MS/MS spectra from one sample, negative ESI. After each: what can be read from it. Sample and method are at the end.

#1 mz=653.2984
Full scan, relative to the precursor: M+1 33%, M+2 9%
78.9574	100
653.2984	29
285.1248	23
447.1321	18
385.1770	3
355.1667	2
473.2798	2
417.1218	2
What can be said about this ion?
Ion formula probably C33H51O9P2-. Some main peaks are unassigned, so the spectrum may be mixed. RT = 87 s Collision energy 35.

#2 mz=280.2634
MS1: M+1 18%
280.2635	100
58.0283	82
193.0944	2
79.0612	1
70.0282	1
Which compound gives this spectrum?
Ion formula probably C18H34NO-. RT = 87 s Collision energy 35.

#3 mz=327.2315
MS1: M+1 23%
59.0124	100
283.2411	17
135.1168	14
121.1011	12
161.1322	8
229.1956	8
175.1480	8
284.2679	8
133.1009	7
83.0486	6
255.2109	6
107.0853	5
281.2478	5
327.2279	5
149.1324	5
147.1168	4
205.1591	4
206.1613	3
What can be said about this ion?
Ion formula probably C22H31O2-. The call may need more than this one scan. RT = 90 s Collision energy 35.

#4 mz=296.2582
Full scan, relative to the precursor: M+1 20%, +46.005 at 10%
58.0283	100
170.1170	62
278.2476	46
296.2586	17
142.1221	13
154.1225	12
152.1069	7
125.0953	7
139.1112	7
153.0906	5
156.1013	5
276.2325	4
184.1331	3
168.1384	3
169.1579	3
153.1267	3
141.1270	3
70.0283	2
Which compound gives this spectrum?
The ion is C18H34NO2-. RT = 92 s Collision energy 35.

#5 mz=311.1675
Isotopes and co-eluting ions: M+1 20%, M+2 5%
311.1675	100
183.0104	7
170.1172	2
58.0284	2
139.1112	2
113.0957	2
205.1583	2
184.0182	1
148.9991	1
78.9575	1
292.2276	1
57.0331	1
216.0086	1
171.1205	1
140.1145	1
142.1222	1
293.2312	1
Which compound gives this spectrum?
Likely formula C17H28O3S ([M-H]-, ion C17H27O3S-). RT = 95 s Collision energy 35.

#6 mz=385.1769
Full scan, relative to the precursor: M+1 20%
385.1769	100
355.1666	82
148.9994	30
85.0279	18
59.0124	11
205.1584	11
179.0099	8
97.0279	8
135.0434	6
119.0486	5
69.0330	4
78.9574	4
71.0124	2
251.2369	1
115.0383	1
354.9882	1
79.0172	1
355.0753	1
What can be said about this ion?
Likely metal adduct ion. Confidence 0.50. RT = 95 s Collision energy 35.

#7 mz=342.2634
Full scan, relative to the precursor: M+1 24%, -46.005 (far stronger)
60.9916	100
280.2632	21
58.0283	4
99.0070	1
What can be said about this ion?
The ion is C19H36NO4-. This ion alone may not settle the call. Some main peaks are unassigned, so the spectrum may be mixed. RT = 98 s Collision energy 35.

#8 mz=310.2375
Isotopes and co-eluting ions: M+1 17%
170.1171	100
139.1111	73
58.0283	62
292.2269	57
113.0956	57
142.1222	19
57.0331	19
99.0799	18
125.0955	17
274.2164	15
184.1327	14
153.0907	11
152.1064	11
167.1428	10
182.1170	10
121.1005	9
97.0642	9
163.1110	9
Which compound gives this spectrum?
The ion is C18H32NO3-. RT = 103 s Collision energy 35.

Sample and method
Organism: Mus musculus
MS platform: Thermo Q Exactive Orbitrap
Genotype: wild type dam
Material: maternal serum
Time: embryonic day 12
Treatment: 13C-glucose infusion of dam for 3 hours
Health: normal pregnancy (euglycemic)
Sample: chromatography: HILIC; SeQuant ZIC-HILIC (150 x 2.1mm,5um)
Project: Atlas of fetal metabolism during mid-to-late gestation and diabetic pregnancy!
